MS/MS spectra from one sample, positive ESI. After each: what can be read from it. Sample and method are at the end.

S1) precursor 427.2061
136.0728	197
145.0294	310
150.0946	209
156.0780	132
177.0559	999	C13H7N+•
178.0600	161
183.1164	159	C14H15+
199.0677	172
200.0816	174	C13H12O2+•
212.0766	148	C6H14NO7+
213.1243	159
226.1556	126
252.1620	131	C17H20N2+•
341.1527	122
Ion C20H31N2O8+, likely [M+H]+ of C20H30N2O8; structure open. This scan alone may not settle the call. Confidence 0.87. Elutes at 2.9 min.
Chance of each structure for C20H30N2O8 [M+H]+: 0.17 COc1cc(C=CC(=O)NCCCCNCC(=O)C(O)C(O)C(O)CO)ccc1O (in silico); 0.83 something else

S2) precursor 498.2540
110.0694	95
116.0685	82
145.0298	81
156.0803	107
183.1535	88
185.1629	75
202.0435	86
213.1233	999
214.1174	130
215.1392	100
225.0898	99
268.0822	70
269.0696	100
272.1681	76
Small ions: 156.0803 C11H10N+. Elutes at 3.3 min.

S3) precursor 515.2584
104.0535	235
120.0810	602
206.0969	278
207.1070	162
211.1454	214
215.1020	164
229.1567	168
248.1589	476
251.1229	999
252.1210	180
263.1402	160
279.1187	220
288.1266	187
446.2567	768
Small ions: 120.0810 C8H10N+. Elutes at 3.8 min.

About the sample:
Species: Mus musculus
Instrument: maXis
Preparation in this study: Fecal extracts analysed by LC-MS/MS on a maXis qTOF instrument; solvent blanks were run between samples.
Run details: material: feces; treatment: antibiotics (ampicillin, vancomycin, neomycin, metronidazole) and bile acid gavage; method: maXis qTOF, LC-MS/MS
Study: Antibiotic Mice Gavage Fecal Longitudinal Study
Tags: Bile Acids, Gavage Mice, Fecal Longitudinal
